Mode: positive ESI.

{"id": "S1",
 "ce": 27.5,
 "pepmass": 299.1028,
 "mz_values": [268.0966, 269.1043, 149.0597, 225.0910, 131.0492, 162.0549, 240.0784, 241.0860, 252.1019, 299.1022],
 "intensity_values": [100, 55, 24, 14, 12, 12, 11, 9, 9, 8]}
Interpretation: Tentative composition C16H15N2O4+.

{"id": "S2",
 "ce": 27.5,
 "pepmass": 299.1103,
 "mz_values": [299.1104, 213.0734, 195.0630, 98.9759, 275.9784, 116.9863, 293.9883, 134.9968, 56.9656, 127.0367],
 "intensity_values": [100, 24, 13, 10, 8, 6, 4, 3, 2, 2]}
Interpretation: Tentative composition C12H20NaO7+.
Annotated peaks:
- m/z 127.0367 C4H8NaO3+
- m/z 195.0630 C8H12NaO4+
- m/z 213.0734 C8H14NaO5+ (C4H6O2 lost)
- m/z 299.1104 C12H20NaO7+ precursor

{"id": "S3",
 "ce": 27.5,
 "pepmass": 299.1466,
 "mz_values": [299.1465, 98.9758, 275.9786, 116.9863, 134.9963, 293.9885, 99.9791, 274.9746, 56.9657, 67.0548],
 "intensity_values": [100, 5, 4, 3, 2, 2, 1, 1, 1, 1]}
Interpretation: Small ions: 67.0548 C5H7+.

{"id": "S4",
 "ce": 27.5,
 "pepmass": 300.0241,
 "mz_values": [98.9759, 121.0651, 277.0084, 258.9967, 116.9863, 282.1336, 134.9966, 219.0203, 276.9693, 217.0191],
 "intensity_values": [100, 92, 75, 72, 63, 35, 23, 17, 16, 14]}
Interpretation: Probably not a sample metabolite as such: calcium adduct ion, CaC6H14NO10+.

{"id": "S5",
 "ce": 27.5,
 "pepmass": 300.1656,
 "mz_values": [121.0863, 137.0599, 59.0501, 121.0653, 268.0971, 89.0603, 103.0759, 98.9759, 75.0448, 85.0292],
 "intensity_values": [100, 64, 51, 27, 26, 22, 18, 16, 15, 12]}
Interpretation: Tentative composition C11H26NO8+.
Annotated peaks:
- m/z 59.0501 C3H7O+
- m/z 75.0448 C3H7O2+
- m/z 85.0292 C4H5O2+
- m/z 89.0603 C4H9O2+
- m/z 103.0759 C5H11O2+
- m/z 121.0653 C8H9O+
- m/z 121.0863 C5H13O3+
- m/z 137.0599 C8H9O2+

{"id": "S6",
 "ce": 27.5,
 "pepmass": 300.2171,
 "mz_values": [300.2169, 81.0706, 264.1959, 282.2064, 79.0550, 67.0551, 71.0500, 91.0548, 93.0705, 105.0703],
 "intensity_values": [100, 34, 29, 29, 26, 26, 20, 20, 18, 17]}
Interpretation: Likely formula C16H29NO4 ([M+H]+, ion C16H30NO4+).
Annotated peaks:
- m/z 67.0551 C5H7+
- m/z 71.0500 C4H7O+
- m/z 79.0550 C6H7+
- m/z 81.0706 C6H9+
- m/z 91.0548 C7H7+
- m/z 93.0705 C7H9+
- m/z 105.0703 C8H9+
- m/z 264.1959 C16H26NO2+ (2 H2O lost)
- m/z 282.2064 C16H28NO3+ (H2O lost)
- m/z 300.2169 C16H30NO4+ precursor

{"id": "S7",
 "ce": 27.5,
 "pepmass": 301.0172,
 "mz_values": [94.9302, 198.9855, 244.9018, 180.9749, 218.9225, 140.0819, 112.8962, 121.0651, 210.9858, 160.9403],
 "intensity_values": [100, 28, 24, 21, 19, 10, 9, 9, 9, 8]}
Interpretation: Reads as inorganic or metal-containing ion.

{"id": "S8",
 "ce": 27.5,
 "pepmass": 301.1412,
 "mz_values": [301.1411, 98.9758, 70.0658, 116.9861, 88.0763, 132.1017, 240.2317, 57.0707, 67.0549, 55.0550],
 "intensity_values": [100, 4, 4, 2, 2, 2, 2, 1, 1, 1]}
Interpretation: Small ions: 132.1017 C6H14NO2+, 88.0763 C4H10NO+.

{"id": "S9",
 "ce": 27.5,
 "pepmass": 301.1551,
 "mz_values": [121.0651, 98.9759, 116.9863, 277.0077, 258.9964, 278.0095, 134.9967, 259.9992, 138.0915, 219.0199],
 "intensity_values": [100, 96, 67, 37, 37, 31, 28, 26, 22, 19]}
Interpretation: Tentative composition C17H21N2O3+. Much of the strong signal is not assigned to this ion.

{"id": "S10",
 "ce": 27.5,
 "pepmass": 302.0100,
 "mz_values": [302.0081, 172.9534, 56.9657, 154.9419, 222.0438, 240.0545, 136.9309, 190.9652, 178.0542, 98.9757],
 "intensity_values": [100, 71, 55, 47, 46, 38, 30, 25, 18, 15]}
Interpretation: Reads as metal adduct ion.

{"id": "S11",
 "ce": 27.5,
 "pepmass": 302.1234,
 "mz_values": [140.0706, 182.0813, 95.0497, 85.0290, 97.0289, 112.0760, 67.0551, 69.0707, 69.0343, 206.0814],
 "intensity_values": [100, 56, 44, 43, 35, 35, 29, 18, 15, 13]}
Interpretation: Likely formula C13H19NO7 ([M+H]+, ion C13H20NO7+).
Structure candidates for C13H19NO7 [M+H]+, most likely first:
- CCC1=C(C)C(=O)N(C2OC(CO)C(O)C(O)C2O)C1=O: 39%
- none of these: 61%
Annotated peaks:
- m/z 67.0551 C5H7+
- m/z 69.0343 C4H5O+
- m/z 69.0707 C5H9+
- m/z 85.0290 C4H5O2+
- m/z 95.0497 C6H7O+
- m/z 97.0289 C5H5O2+
- m/z 112.0760 C6H10NO+
- m/z 140.0706 C7H10NO2+
- m/z 182.0813 C9H12NO3+
- m/z 206.0814 C11H12NO3+ (C2H8O4 lost)

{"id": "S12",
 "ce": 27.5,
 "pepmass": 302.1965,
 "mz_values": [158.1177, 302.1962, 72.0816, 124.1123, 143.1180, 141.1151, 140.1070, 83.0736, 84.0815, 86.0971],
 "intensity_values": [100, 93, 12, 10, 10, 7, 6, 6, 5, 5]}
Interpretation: Tentatively Trachelanthine, CC(C)C(O)(C(=O)OCC1CC[N+]2([O-])CCCC12)C(C)O or a related isomer (C15H27NO5, [M+H]+). Class: Pyrrolizidines.
Structure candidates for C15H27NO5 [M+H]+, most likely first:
- Trachelanthine, CC(C)C(O)(C(=O)OCC1CC[N+]2([O-])CCCC12)C(C)O: 34%
- Megalanthonine, CC(C)C(O)(C(=O)OCC1CCN2CCC(O)C12)C(C)O: 3%
- none of these: 63%
Annotated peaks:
- m/z 72.0816 C4H10N+
- m/z 84.0815 C5H10N+
- m/z 86.0971 C5H12N+
- m/z 124.1123 C8H14N+
- m/z 140.1070 C8H14NO+
- m/z 158.1177 C8H16NO2+
- m/z 302.1962 C15H28NO5+ precursor

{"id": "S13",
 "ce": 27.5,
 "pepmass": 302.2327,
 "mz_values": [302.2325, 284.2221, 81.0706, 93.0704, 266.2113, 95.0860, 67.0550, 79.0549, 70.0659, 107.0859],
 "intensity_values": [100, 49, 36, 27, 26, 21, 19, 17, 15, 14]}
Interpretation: Likely formula C16H31NO4 ([M+H]+, ion C16H32NO4+).
Structure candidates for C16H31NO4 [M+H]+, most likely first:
- CC1NC(CCCCCCCC(O)CC(=O)O)CCC1O (in silico): 18%
- none of these: 82%
Annotated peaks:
- m/z 67.0550 C5H7+
- m/z 70.0659 C4H8N+
- m/z 79.0549 C6H7+
- m/z 81.0706 C6H9+
- m/z 93.0704 C7H9+
- m/z 95.0860 C7H11+
- m/z 107.0859 C8H11+
- m/z 266.2113 C16H28NO2+ (2 H2O lost)
- m/z 284.2221 C16H30NO3+ (H2O lost)
- m/z 302.2325 C16H32NO4+ precursor

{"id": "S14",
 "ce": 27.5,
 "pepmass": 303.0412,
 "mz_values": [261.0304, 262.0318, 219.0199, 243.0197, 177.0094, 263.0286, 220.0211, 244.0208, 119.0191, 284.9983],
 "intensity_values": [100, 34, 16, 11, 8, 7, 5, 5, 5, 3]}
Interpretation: Neutral losses: C2H2O to 261.0304, C2H4O2 to 243.0197.

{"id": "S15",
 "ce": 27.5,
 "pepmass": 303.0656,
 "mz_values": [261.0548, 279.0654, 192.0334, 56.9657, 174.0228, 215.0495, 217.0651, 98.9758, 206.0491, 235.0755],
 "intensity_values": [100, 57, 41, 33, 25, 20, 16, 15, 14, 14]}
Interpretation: Probably not a sample metabolite as such: calcium adduct ion, CaC13H15N2O4+.

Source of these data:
Study organism: Sagittaria trifolia
MS platform: Q Exactive
Data set: Reference metabolome of Sagittaria trifolia, several tissues, redundant spectra removed
